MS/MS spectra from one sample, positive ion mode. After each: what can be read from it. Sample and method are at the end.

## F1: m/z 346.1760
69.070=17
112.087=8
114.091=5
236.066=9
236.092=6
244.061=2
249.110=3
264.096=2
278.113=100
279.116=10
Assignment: Low-mass fragments fit 112.087 C5H10N3+, 69.070 C5H9+. No confident formula. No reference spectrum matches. RT 168 s.

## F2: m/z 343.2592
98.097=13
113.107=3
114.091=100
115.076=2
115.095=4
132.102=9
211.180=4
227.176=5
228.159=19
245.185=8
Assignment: Low-mass fragments fit 114.091 C6H12NO+, 98.097 C6H12N+. No confident formula. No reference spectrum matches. RT 178 s.

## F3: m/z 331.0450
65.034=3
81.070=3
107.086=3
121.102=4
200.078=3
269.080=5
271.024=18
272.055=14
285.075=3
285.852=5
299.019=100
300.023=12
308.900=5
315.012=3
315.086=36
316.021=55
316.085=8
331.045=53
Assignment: No confident formula. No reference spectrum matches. RT 176 s.

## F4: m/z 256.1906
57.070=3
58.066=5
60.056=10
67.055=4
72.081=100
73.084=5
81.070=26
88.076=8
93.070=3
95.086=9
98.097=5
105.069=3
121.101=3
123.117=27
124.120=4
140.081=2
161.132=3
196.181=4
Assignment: Low-mass fragments fit 123.117 C9H15+, 95.086 C7H11+, 88.076 C4H10NO+, 81.070 C6H9+, 72.081 C4H10N+. No confident formula. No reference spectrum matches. RT 172 s.

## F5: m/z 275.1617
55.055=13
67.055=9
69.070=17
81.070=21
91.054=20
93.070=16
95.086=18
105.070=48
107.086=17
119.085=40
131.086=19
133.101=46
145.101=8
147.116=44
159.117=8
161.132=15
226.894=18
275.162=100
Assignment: Low-mass fragments fit 161.132 C12H17+, 133.101 C10H13+, 119.085 C9H11+, 107.086 C8H11+, 105.070 C8H9+, 95.086 C7H11+, 93.070 C7H9+, 91.054 C7H7+, 81.070 C6H9+, 69.070 C5H9+, 67.055 C5H7+, 55.055 C4H7+. Possible markers: 91.054 (benzyl or tropylium). No confident formula. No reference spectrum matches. RT 183 s.

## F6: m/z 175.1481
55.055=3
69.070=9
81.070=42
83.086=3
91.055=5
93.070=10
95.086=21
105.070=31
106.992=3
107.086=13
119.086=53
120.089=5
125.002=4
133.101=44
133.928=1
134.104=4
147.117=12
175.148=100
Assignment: Low-mass fragments fit 147.117 C11H15+, 133.101 C10H13+, 119.086 C9H11+, 107.086 C8H11+, 105.070 C8H9+, 95.086 C7H11+, 93.070 C7H9+, 91.055 C7H7+, 83.086 C6H11+, 81.070 C6H9+, 69.070 C5H9+, 55.055 C4H7+. No confident formula. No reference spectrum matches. RT 182 s.

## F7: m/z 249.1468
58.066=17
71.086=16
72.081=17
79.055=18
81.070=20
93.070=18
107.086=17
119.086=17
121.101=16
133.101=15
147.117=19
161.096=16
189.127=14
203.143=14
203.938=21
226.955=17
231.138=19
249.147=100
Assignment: Low-mass fragments fit 147.117 C11H15+, 133.101 C10H13+, 119.086 C9H11+, 107.086 C8H11+, 93.070 C7H9+, 81.070 C6H9+, 79.055 C6H7+, 72.081 C4H10N+, 71.086 C5H11+, 58.066 C3H8N+. No confident formula. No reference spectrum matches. RT 180 s.

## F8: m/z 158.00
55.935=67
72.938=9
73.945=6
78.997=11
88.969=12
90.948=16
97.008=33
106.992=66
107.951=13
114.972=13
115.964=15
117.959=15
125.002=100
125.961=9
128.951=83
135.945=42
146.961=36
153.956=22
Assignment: Likely inorganic or metal-containing ion. RT 171 s.

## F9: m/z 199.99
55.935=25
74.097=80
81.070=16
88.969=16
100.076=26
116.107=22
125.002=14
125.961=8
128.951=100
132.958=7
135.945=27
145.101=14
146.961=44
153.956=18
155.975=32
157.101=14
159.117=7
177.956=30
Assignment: Probably not a sample metabolite as such: iron adduct ion, FeC4H13O3Cl+. RT 180 s.

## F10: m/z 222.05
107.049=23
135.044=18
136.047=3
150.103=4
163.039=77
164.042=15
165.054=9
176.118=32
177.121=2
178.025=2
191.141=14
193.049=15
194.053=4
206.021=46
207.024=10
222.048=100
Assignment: No confident formula. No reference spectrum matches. RT 172 s.

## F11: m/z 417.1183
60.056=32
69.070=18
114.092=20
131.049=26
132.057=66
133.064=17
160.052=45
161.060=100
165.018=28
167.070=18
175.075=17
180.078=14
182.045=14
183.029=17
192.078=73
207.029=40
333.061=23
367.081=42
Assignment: Low-mass fragments fit 114.092 C6H12NO+, 69.070 C5H9+. No confident formula. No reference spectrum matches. RT 175 s.

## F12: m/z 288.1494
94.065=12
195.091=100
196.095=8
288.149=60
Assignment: Low-mass fragments fit 94.065 C6H8N+. No confident formula. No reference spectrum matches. RT 182 s.

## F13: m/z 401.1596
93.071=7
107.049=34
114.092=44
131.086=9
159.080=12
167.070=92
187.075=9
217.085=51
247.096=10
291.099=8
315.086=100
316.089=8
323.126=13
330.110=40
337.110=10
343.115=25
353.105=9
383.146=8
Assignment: Low-mass fragments fit 131.086 C10H11+, 114.092 C6H12NO+, 107.049 C7H7O+, 93.071 C7H9+. No confident formula. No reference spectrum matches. RT 176 s.

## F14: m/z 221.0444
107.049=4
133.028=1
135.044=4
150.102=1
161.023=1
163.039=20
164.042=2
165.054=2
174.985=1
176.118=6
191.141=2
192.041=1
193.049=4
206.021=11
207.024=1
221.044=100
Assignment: Low-mass fragments fit 107.049 C7H7O+. No confident formula. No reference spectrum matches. RT 171 s.

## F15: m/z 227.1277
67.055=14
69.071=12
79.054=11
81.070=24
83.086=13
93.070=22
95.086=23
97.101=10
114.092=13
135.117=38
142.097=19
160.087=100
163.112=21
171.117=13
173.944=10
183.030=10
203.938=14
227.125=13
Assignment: Low-mass fragments fit 160.087 C9H10N3+, 97.101 C7H13+, 95.086 C7H11+, 93.070 C7H9+, 83.086 C6H11+, 81.070 C6H9+, 79.054 C6H7+, 69.071 C5H9+, 67.055 C5H7+. No confident formula. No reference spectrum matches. RT 181 s.

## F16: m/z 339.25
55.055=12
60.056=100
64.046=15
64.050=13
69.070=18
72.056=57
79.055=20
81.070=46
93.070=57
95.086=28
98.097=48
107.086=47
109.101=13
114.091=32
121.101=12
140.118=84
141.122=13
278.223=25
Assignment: Low-mass fragments fit 140.118 C7H14N3+, 114.091 C6H12NO+, 109.101 C8H13+, 107.086 C8H11+, 98.097 C6H12N+, 95.086 C7H11+, 93.070 C7H9+, 81.070 C6H9+, 79.055 C6H7+, 69.070 C5H9+, 55.055 C4H7+. No confident formula. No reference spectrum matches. RT 166 s.

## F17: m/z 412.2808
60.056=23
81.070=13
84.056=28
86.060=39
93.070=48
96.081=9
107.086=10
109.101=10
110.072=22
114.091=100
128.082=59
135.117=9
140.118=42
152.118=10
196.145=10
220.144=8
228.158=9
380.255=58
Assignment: Low-mass fragments fit 152.118 C8H14N3+, 140.118 C7H14N3+, 128.082 C5H10N3O+, 114.091 C6H12NO+, 109.101 C8H13+, 107.086 C8H11+, 96.081 C6H10N+, 93.070 C7H9+, 86.060 C4H8NO+, 84.056 C3H6N3+, 81.070 C6H9+. No confident formula. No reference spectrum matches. RT 166 s.

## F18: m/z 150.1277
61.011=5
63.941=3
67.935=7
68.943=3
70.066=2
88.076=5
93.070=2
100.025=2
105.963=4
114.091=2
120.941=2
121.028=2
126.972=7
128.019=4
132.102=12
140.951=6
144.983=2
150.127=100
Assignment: Low-mass fragments fit 93.070 C7H9+, 70.066 C4H8N+. Possible markers: 70.066 (proline immonium). No confident formula. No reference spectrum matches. RT 177 s.

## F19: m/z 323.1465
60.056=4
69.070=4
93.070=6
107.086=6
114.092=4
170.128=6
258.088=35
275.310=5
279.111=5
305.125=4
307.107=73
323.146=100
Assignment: Low-mass fragments fit 170.128 C8H16N3O+, 114.092 C6H12NO+, 107.086 C8H11+, 93.070 C7H9+, 69.070 C5H9+. No confident formula. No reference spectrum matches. RT 167 s.

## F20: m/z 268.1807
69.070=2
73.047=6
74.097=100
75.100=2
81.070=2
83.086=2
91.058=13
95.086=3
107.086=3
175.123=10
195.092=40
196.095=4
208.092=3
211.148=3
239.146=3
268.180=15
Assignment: Low-mass fragments fit 74.097 C4H12N+. No confident formula. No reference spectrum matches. RT 178 s.

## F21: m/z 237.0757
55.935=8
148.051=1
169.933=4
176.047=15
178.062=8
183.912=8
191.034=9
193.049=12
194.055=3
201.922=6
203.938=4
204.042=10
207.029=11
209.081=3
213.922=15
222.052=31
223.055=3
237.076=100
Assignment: No confident formula. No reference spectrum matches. RT 175 s.

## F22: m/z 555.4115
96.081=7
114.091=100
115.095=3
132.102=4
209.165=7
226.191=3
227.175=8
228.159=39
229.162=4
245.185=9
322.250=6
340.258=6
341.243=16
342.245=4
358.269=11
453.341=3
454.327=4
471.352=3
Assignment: Low-mass fragments fit 114.091 C6H12NO+, 96.081 C6H10N+. No confident formula. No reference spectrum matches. RT 167 s.

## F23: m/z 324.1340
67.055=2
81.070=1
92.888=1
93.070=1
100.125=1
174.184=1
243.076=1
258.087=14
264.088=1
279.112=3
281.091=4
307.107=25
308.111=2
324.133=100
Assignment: Low-mass fragments fit 67.055 C5H7+. No confident formula. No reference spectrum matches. RT 167 s.

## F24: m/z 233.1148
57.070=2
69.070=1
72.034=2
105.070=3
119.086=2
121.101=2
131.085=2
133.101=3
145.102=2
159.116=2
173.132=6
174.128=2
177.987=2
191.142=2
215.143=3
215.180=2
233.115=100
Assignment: Low-mass fragments fit 133.101 C10H13+, 119.086 C9H11+, 105.070 C8H9+, 69.070 C5H9+, 57.070 C4H9+. No confident formula. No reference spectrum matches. RT 172 s.

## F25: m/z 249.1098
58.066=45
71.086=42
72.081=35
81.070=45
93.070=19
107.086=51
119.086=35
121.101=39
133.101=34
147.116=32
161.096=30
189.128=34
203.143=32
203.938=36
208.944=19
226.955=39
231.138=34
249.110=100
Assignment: Low-mass fragments fit 133.101 C10H13+, 119.086 C9H11+, 107.086 C8H11+, 93.070 C7H9+, 81.070 C6H9+, 72.081 C4H10N+, 71.086 C5H11+, 58.066 C3H8N+. No confident formula. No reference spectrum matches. RT 180 s.

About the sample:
Source: Euphorbiaceae
Acquired on: Q-Exactive Plus
Preparation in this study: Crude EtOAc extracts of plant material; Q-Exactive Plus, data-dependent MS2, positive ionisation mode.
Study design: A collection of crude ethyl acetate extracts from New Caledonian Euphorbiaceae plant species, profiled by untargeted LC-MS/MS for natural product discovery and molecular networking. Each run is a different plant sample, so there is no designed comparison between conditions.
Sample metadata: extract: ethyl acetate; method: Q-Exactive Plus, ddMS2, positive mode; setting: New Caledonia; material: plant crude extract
Study: New Caledonian Euphorbiaceae part1
